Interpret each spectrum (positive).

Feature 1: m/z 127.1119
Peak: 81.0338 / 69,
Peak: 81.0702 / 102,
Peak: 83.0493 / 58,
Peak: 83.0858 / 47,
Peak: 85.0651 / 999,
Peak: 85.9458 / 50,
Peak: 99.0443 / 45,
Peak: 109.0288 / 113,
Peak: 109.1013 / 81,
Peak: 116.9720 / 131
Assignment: Ion C8H15O+, likely [M+H]+ of C8H14O; structure open. Retention 16 s.
Chance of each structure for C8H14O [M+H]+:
0.08 Oct-1-en-3-one, C=CC(=O)CCCCC
0.06 6-Methyl-2-hepten-4-one, CC=CC(=O)CC(C)C
0.03 2-Octen-4-one, CC=CC(=O)CCCC
0.83 other
Peak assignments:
m/z 81.0702 C6H9+ (C2H6O lost)
m/z 83.0493 C5H7O+ (C3H8 lost)
m/z 83.0858 C6H11+ (C2H4O lost)
m/z 85.0651 C5H9O+ (C3H6 lost)
m/z 109.1013 C8H13+ (H2O lost)

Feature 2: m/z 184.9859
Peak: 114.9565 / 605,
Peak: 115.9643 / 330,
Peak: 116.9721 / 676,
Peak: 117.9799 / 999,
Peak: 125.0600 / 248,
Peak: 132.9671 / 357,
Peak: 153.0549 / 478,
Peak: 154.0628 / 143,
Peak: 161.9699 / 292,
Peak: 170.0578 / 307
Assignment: Reads as inorganic or metal-containing ion. Retention 16 s.

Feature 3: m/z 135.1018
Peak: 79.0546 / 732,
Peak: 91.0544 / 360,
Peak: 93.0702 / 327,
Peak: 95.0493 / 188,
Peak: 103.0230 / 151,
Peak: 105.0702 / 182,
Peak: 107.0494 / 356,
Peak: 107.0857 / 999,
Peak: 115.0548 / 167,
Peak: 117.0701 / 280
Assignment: The ion is C6H15O3+. Retention 43 s.

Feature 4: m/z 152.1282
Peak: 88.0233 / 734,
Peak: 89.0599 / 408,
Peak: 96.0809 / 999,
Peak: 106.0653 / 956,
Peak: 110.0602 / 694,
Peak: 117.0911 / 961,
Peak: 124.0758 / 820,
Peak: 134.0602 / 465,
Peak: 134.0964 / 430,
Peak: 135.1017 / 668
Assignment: Ion formula probably C6H18NO3+. Retention 53 s.

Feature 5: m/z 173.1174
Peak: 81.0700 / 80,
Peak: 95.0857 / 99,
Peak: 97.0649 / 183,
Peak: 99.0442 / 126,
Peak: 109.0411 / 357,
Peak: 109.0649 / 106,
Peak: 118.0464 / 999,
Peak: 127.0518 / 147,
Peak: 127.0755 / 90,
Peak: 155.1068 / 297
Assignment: Ion C9H17O3+, likely [M+H]+ of C9H16O3; structure open. Much of the strong signal is not assigned to this ion. Retention 65 s.

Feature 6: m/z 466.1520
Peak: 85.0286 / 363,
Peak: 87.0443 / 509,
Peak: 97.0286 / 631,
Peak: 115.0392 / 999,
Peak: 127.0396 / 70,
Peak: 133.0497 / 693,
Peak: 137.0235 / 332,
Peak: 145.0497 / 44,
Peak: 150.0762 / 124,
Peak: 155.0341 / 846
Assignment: Small ions: 127.0396 C6H7O3+, 115.0392 C5H7O3+, 97.0286 C5H5O2+, 87.0443 C4H7O2+, 85.0286 C4H5O2+. Formula candidates: C25H24NO8+, score 0.21. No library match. Retention 70 s.

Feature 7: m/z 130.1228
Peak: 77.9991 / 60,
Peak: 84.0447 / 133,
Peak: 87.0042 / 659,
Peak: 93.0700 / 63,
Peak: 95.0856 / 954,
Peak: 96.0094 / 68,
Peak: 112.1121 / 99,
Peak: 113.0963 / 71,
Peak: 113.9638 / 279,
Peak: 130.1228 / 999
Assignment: The ion is C7H16NO+. Retention 83 s.

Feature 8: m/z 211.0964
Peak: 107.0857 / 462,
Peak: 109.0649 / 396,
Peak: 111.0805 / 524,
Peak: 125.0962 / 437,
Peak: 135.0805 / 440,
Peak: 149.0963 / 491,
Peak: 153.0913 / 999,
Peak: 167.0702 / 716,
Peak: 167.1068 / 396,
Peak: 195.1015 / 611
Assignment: Ion C11H15O4+, likely [M+H]+ of C11H14O4; structure open. Retention 110 s.
Peak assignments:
m/z 107.0857 C8H11+ (C3H4O4 lost)
m/z 109.0649 C7H9O+ (C4H6O3 lost)
m/z 111.0805 C7H11O+ (C4H4O3 lost)
m/z 153.0913 C9H13O2+ (C2H2O2 lost)
m/z 167.0702 C9H11O3+ (C2H4O lost)
m/z 167.1068 C10H15O2+ (CO2 lost)

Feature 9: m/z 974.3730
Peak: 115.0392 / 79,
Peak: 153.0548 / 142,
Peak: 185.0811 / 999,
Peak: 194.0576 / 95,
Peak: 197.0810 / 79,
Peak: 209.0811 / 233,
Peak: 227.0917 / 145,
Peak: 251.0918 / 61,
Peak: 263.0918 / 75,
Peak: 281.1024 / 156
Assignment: Ion formula probably C40H64NO26+. Retention 136 s.
Peak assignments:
m/z 115.0392 C5H7O3+
m/z 153.0548 C8H9O3+
m/z 185.0811 C9H13O4+
m/z 197.0810 C10H13O4+
m/z 209.0811 C11H13O4+
m/z 227.0917 C11H15O5+
m/z 251.0918 C13H15O5+
m/z 263.0918 C14H15O5+
m/z 281.1024 C14H17O6+

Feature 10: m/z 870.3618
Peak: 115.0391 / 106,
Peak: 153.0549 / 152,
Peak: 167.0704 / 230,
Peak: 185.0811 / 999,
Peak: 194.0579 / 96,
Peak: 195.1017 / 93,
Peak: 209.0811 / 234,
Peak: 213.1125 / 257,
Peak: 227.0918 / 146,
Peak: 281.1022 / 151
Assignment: Small ions: 153.0549 C8H9O3+, 115.0391 C5H7O3+. No confident formula. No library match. Retention 137 s.

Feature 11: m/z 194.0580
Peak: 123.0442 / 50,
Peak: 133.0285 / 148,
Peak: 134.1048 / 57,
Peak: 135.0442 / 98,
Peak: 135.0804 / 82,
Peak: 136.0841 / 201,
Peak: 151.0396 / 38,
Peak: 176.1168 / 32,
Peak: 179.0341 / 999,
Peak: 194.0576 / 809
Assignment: Probably not a sample metabolite as such: calcium adduct ion, CaC4H14N2O4+. Retention 138 s.

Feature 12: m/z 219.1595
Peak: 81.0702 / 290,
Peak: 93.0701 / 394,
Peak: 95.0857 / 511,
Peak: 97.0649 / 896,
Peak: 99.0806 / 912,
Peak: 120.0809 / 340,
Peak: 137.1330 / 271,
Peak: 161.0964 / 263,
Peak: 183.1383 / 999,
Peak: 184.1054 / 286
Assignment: Neutral losses: 2 H2O to 183.1383. Formula candidates: C11H23O4+, score 0.86. The first would be C11H22O4 as [M+H]+. If C11H23O4+: main product ions: 183.1383 C11H19O2+, 137.1330 C10H17+, 99.0806 C6H11O+, 97.0649 C6H9O+, 95.0857 C7H11+, 93.0701 C7H9+, 81.0702 C6H9+. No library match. Retention 143 s.

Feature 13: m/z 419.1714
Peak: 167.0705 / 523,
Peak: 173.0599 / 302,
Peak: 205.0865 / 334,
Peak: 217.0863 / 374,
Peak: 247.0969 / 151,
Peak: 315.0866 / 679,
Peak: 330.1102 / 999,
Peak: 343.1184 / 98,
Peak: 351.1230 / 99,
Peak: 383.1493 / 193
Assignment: Tentatively syringaresinol, COc1cc(C2OCC3C(c4cc(OC)c(O)c(OC)c4)OCC23)cc(OC)c1O (C22H26O8, [M+H]+). Retention 166 s.
Chance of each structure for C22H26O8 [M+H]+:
0.65 syringaresinol, COc1cc(C2OCC3C(c4cc(OC)c(O)c(OC)c4)OCC23)cc(OC)c1O
0.35 other
Peak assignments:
m/z 167.0705 C9H11O3+
m/z 173.0599 C11H9O2+
m/z 205.0865 C12H13O3+
m/z 217.0863 C13H13O3+
m/z 247.0969 C14H15O4+ (C8H12O4 lost)
m/z 315.0866 C17H15O6+ (C5H12O2 lost)
m/z 330.1102 C18H18O6+•
m/z 343.1184 C19H19O6+ (C3H8O2 lost)
m/z 351.1230 C21H19O5+ (CH8O3 lost)
m/z 383.1493 C22H23O6+ (2 H2O lost)

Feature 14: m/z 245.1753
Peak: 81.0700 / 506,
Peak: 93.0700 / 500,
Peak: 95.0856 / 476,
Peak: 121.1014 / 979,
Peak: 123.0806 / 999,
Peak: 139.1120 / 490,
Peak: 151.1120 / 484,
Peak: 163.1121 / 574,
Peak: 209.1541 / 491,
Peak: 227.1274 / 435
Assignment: Neutral losses: 2 H2O to 209.1541. Formula candidates: C13H25O4+, score 0.70. The first would be C13H24O4 as [M+H]+. If C13H25O4+: assigned ions: 209.1541 C13H21O2+, 163.1121 C11H15O+, 151.1120 C10H15O+, 139.1120 C9H15O+, 95.0856 C7H11+, 93.0700 C7H9+, 81.0700 C6H9+. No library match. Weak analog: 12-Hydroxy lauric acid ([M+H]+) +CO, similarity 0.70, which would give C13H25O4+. Retention 172 s.

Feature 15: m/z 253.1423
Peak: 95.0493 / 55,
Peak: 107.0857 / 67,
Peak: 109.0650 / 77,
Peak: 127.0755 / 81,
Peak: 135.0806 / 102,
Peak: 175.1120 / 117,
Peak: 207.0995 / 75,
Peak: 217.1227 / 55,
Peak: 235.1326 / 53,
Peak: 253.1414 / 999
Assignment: Possibly a dimer of the ion at 127.0755. Neutral losses: H2O to 235.1326, C2H6O to 207.0995. Small ions: 127.0755 C7H11O2+, 109.0650 C7H9O+, 107.0857 C8H11+, 95.0493 C6H7O+. No confident formula. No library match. Retention 181 s.

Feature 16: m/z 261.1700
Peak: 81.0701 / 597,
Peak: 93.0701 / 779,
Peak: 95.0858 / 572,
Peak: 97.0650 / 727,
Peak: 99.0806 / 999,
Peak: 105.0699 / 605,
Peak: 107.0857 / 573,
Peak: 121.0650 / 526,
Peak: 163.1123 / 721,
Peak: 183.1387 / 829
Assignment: Ion formula probably C13H25O5+. Retention 194 s.
Peak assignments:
m/z 81.0701 C6H9+ (C7H16O5 lost)
m/z 93.0701 C7H9+ (C6H16O5 lost)
m/z 95.0858 C7H11+ (C6H14O5 lost)
m/z 97.0650 C6H9O+ (C7H16O4 lost)
m/z 99.0806 C6H11O+ (C7H14O4 lost)
m/z 105.0699 C8H9+ (C5H16O5 lost)
m/z 107.0857 C8H11+ (C5H14O5 lost)
m/z 121.0650 C8H9O+ (C5H16O4 lost)
m/z 163.1123 C11H15O+ (C2H10O4 lost)
m/z 183.1387 C11H19O2+ (C2H6O3 lost)

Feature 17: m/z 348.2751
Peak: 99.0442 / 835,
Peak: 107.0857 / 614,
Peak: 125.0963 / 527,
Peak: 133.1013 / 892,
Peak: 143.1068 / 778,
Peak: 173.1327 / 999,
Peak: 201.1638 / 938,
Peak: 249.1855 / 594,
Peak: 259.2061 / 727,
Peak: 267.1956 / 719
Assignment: Ion formula probably C18H38NO5+. Retention 197 s.
Peak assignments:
m/z 99.0442 C5H7O2+
m/z 107.0857 C8H11+
m/z 143.1068 C8H15O2+
m/z 173.1327 C13H17+ (C5H21NO5 lost)
m/z 201.1638 C15H21+ (C3H17NO5 lost)
m/z 249.1855 C16H25O2+ (C2H13NO3 lost)
m/z 259.2061 C18H27O+ (H11NO4 lost)
m/z 267.1956 C16H27O3+ (C2H11NO2 lost)

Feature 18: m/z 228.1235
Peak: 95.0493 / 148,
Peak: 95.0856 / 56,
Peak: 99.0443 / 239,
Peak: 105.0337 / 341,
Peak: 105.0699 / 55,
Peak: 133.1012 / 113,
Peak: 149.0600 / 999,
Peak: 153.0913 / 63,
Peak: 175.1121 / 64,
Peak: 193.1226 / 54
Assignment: [M+NH4]+ of C11H14O4, probably 2-(2-Hydroxyethoxy)ethyl benzoate, O=C(OCCOCCO)c1ccccc1. Class: Benzene and substituted derivatives. Retention 201 s.
Chance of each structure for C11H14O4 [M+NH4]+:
0.76 2-(2-Hydroxyethoxy)ethyl benzoate, O=C(OCCOCCO)c1ccccc1
0.24 other
Peak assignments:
m/z 95.0493 C6H7O+ (C5H11NO3 lost)
m/z 95.0856 C7H11+ (C4H7NO4 lost)
m/z 99.0443 C5H7O2+ (C6H11NO2 lost)
m/z 105.0337 C7H5O+ benzoyl
m/z 105.0699 C8H9+ (C3H9NO4 lost)
m/z 149.0600 C9H9O2+ (piece *CCOC(=O)c1ccccc1)
m/z 153.0913 C9H13O2+ (C2H5NO2 lost)

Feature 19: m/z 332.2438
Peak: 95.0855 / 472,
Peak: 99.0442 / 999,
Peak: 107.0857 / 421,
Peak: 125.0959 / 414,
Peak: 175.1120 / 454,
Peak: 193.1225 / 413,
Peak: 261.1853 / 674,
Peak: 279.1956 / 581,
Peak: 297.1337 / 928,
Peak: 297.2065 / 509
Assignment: Ion formula probably C17H34NO5+. Retention 202 s.
Peak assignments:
m/z 95.0855 C7H11+
m/z 99.0442 C5H7O2+
m/z 107.0857 C8H11+
m/z 175.1120 C12H15O+ (C5H19NO4 lost)
m/z 261.1853 C17H25O2+ (H9NO3 lost)
m/z 279.1956 C17H27O3+ (2 H2O + NH3 lost)
m/z 297.2065 C17H29O4+ (H2O + NH3 lost)

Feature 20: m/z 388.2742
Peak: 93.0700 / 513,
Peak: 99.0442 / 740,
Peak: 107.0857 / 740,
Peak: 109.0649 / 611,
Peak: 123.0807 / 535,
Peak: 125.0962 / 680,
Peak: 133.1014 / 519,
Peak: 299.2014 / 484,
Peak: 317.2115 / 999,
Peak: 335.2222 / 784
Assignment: Small ions: 109.0649 C7H9O+, 107.0857 C8H11+, 99.0442 C5H7O2+, 93.0700 C7H9+. No confident formula. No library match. Retention 227 s.

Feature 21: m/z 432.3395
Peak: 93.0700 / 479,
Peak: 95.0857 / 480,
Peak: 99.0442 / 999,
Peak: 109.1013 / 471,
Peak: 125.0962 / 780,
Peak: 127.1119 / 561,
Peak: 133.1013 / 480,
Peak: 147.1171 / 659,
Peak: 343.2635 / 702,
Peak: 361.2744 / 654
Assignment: Small ions: 127.1119 C8H15O+, 109.1013 C8H13+, 99.0442 C5H7O2+, 95.0857 C7H11+, 93.0700 C7H9+. No confident formula. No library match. Retention 233 s.

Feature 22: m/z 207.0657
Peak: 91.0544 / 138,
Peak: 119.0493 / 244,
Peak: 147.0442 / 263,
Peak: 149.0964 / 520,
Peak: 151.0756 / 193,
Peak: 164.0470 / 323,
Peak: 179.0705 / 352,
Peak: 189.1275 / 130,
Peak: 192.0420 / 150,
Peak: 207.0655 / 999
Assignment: The ion is C11H11O4+. Retention 238 s.
Peak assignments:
m/z 91.0544 C7H7+ (C4H4O4 lost)
m/z 119.0493 C8H7O+ (C3H4O3 lost)
m/z 147.0442 C9H7O2+ (C2H4O2 lost)
m/z 151.0756 C9H11O2+ (C2O2 lost)
m/z 164.0470 C9H8O3+•
m/z 179.0705 C10H11O3+ (CO lost)
m/z 192.0420 C10H8O4+•
m/z 207.0655 C11H11O4+ (precursor)

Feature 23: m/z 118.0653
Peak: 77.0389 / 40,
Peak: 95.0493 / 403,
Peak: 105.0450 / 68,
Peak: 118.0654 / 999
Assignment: Ion formula probably C8H8N+. Retention 245 s.

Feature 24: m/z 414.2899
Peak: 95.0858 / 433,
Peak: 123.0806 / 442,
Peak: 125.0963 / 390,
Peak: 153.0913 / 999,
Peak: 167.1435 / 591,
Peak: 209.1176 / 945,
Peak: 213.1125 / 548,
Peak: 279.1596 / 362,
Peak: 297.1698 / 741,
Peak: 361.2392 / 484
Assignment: Small ions: 167.1435 C11H19O+, 95.0858 C7H11+. No confident formula. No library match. Retention 248 s.

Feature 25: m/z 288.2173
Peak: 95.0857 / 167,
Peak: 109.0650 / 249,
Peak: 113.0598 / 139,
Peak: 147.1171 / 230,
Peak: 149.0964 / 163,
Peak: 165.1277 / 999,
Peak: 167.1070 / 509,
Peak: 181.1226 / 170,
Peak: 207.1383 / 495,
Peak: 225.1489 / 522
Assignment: Ion formula probably C15H30NO4+. Retention 255 s.
Peak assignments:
m/z 95.0857 C7H11+ (C8H19NO4 lost)
m/z 109.0650 C7H9O+ (C8H21NO3 lost)
m/z 113.0598 C6H9O2+ (C9H21NO2 lost)
m/z 207.1383 C13H19O2+ (C2H11NO2 lost)
m/z 225.1489 C13H21O3+ (C2H9NO lost)

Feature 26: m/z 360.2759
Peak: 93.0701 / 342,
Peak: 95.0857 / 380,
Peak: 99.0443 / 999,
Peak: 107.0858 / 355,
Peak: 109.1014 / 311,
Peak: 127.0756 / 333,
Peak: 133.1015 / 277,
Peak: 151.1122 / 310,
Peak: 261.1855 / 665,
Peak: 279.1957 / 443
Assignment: Formula candidates: C19H38NO5+, score 0.70. If C19H38NO5+: peaks explained: 279.1957 C17H27O3+, 261.1855 C17H25O2+, 151.1122 C10H15O+, 127.0756 C7H11O2+, 109.1014 C8H13+, 107.0858 C8H11+, 99.0443 C5H7O2+, 95.0857 C7H11+, 93.0701 C7H9+. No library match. Retention 256 s.

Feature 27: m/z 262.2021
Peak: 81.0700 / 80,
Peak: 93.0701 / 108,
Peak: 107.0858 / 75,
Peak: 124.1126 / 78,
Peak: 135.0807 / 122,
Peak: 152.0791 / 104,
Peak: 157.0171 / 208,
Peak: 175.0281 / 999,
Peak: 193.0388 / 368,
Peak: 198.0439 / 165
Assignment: No confident formula. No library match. Retention 260 s.

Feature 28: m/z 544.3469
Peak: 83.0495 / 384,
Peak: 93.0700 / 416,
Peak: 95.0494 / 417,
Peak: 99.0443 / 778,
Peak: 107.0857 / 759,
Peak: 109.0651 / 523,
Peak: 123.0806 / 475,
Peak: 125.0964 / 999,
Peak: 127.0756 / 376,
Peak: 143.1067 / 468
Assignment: Ion C28H50NO9+, likely [M+NH4]+ of C28H46O9; structure open. Retention 267 s.
Peak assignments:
m/z 83.0495 C5H7O+
m/z 93.0700 C7H9+
m/z 95.0494 C6H7O+
m/z 99.0443 C5H7O2+
m/z 107.0857 C8H11+
m/z 109.0651 C7H9O+
m/z 127.0756 C7H11O2+
m/z 143.1067 C8H15O2+

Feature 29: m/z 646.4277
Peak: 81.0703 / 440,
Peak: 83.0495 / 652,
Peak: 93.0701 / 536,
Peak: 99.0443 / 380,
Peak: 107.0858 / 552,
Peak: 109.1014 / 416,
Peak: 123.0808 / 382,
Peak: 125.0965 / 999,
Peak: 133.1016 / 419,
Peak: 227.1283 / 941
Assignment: Small ions: 109.1014 C8H13+, 107.0858 C8H11+, 99.0443 C5H7O2+, 93.0701 C7H9+, 83.0495 C5H7O+, 81.0703 C6H9+. No confident formula. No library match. Retention 302 s.

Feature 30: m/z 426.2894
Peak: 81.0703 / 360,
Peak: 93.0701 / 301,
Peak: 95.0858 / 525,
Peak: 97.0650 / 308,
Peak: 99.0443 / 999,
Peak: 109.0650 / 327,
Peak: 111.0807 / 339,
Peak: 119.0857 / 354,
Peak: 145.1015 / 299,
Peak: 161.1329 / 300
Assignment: Ion formula probably C20H44NO6S+. This ion alone may not settle the call. Retention 311 s.
Peak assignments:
m/z 81.0703 C6H9+
m/z 93.0701 C7H9+
m/z 95.0858 C7H11+
m/z 97.0650 C6H9O+
m/z 99.0443 C5H7O2+
m/z 109.0650 C7H9O+
m/z 111.0807 C7H11O+
m/z 119.0857 C9H11+
m/z 161.1329 C12H17+

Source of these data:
Instrument: Q Exactive
Sample metadata: run type: blank
Data set: Homechem LCMS data
